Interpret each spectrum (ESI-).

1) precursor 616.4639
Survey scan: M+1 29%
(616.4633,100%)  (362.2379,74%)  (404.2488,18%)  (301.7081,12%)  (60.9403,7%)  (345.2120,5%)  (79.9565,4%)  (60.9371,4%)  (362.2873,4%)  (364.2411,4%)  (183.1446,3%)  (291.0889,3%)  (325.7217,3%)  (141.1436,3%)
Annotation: Tentative formulas, best first: C34H66NO6S-, score 0.13. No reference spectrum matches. Eluted at 8.1 min.

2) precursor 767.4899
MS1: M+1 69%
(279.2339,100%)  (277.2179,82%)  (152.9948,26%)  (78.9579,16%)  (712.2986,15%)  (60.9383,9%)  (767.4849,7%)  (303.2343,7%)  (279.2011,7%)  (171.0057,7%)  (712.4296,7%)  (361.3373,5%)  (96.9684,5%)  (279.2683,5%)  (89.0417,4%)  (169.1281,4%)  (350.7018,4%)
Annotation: Best ion formula, uncertain: C42H72O10P-. Likely class: Glycerophospholipids. A better scan would help confirm this. (p = 0.87). Eluted at 8.1 min.
Peaks:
  277.2179: C18H29O2-
  279.2339: C18H31O2-
  303.2343: C20H31O2-
  767.4849: C42H72O10P- (precursor)

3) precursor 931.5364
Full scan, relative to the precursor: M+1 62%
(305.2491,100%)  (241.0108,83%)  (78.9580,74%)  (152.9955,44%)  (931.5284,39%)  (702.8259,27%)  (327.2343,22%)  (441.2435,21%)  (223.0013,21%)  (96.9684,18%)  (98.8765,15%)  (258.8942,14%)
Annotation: Ion C51H80O13P-, likely [M-H]- of C51H81O13P; structure open. Eluted at 8.5 min.

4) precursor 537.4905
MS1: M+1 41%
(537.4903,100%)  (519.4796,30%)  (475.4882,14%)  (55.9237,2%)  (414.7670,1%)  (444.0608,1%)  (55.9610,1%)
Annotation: Best ion formula, uncertain: C34H65O4-. Likely class: Fatty Acyls. (p = 0.88). Eluted at 8.6 min.
Peaks:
  519.4796: C34H63O3- loss of H2O
  537.4903: C34H65O4- (precursor)
Candidates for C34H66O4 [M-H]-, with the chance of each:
  2-ethyl-2,3-dioctylhexadecanedioic acid, CCCCCCCCC(CCCCCCCCCCCCC(=O)O)C(CC)(CCCCCCCC)C(=O)O 0.11
  4-ethyl-2,2-dioctylhexadecanedioic acid, CCCCCCCCC(CCCCCCCC)(CC(CC)CCCCCCCCCCCC(=O)O)C(=O)O 0.03
  something else 0.86

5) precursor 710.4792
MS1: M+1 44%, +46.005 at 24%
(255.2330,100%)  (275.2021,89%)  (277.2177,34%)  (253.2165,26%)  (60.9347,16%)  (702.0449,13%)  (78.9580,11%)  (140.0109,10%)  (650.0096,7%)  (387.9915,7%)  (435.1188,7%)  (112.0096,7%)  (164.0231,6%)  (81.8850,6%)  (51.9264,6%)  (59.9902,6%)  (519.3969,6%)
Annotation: Ion C39H69NO8P-, likely [M-H]- of C39H70NO8P; structure open. Likely class: Glycerophospholipids. A better scan would help confirm this. (p = 0.93). Eluted at 9.1 min.
Peaks:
  255.2330: C16H31O2-
  275.2021: C18H27O2-
  277.2177: C18H29O2-

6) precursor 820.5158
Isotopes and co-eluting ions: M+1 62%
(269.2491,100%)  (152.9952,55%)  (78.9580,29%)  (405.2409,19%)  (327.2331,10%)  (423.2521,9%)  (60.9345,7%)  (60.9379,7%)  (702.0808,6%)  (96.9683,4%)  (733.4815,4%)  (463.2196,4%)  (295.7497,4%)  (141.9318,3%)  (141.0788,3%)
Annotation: Best ion formula, uncertain: C45H75NO10P-. This ion alone may not settle the call. Eluted at 9.8 min.

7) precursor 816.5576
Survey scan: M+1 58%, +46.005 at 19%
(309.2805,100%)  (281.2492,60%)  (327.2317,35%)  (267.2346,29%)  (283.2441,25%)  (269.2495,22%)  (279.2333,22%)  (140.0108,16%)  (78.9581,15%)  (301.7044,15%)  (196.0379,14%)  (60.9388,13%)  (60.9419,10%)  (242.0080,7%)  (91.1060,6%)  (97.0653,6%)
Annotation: A weak lead: PE 42:7, C47H80NO8P, [M-H]-. A better scan would help confirm this. (p = 0.54). Eluted at 10.6 min.
Peaks:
  97.0653: C6H9O-
  196.0379: C5H11NO5P-
  242.0080: C5H9NO8P-
  267.2346: C17H31O2-
  269.2495: C17H33O2-
  279.2333: C18H31O2-
  281.2492: C18H33O2-
  283.2441: C21H31-
  309.2805: C20H37O2-
  327.2317: C15H36O5P-

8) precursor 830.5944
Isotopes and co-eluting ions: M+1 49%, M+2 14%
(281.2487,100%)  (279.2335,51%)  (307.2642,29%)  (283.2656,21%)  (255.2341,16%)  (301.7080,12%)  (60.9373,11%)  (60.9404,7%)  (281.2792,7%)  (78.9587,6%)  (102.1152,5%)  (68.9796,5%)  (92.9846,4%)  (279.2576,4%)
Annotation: Ion C45H85NO10P-, likely [M+HCOO]- of C44H84NO8P; structure open. Likely class: Glycerophospholipids. (p = 0.78). Eluted at 10.8 min.
Peaks:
  78.9587: O3P-
  255.2341: C16H31O2-
  279.2335: C18H31O2-
  281.2487: C18H33O2-
  283.2656: C18H35O2-

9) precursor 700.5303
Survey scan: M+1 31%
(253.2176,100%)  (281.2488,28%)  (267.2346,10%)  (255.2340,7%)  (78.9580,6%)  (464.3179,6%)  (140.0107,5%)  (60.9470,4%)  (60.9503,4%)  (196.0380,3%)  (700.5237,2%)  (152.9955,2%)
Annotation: Ion C39H75NO7P-, likely [M-H]- of C39H76NO7P; structure open. Likely class: Glycerophospholipids. (p = 0.95). Eluted at 11.4 min.
Peaks:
  253.2176: C16H29O2-
  255.2340: C16H31O2-
  267.2346: C17H31O2-
  281.2488: C18H33O2-
  464.3179: C23H47NO6P-
  700.5237: C39H75NO7P- (precursor)

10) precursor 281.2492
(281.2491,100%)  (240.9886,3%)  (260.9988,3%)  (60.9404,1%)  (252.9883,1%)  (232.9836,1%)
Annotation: Best ion formula, uncertain: C18H33O2-. Possibly formed in the source. Eluted at 11.4 min.

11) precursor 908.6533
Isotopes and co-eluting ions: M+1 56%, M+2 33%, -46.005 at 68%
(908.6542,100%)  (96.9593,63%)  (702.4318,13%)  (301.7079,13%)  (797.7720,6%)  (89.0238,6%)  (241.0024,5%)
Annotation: Best ion formula, uncertain: C48H94NO12S-. This ion alone may not settle the call. Eluted at 12.0 min.

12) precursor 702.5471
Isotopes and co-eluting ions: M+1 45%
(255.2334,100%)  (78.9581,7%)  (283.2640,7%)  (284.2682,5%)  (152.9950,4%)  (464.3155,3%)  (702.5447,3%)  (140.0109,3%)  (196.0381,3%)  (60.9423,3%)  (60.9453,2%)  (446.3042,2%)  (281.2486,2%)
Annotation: No formula scored well. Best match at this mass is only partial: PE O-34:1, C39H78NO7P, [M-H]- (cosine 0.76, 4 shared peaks). Eluted at 12.0 min.

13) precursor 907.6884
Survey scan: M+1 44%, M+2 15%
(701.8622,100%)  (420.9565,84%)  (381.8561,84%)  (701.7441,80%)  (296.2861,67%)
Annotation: Ion formula C50H97N2NaO8P-; adduct and structure open. This ion alone may not settle the call. Some main peaks are unassigned, so the spectrum may be mixed. Eluted at 12.4 min.

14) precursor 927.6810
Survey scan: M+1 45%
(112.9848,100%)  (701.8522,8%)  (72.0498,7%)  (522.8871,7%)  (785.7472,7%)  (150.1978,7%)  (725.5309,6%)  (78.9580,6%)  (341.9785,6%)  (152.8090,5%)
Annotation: Best ion formula, uncertain: C49H97N2NaO10P-. This ion alone may not settle the call. Eluted at 12.8 min.

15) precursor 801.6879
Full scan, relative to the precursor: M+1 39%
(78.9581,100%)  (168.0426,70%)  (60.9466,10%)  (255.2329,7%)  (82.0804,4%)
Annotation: Best ion formula, uncertain: C46H94N2O6P-. This ion alone may not settle the call. Eluted at 13.0 min.

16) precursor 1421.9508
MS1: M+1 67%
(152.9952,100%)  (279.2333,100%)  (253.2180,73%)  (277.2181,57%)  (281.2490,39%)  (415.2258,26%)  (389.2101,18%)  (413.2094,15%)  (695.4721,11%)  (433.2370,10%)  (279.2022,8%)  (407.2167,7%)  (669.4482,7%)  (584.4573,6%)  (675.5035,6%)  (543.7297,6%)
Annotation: Best ion formula, uncertain: C79H139O17P2-. The call may need more than this one scan. (p = 0.56). Eluted at 13.8 min.
Peaks:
  253.2180: C16H29O2-
  277.2181: C18H29O2-
  279.2333: C18H31O2-
  281.2490: C18H33O2-
  389.2101: C19H34O6P-
  415.2258: C21H36O6P-
  433.2370: C21H38O7P-

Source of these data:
Sample origin: Danio rerio
Acquired on: Thermo Q Exactive HF-X Orbitrap
Time: 4 weeks
Material: muscle
Method: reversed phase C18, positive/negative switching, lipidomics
Genotype: tango2 mutant
Sample: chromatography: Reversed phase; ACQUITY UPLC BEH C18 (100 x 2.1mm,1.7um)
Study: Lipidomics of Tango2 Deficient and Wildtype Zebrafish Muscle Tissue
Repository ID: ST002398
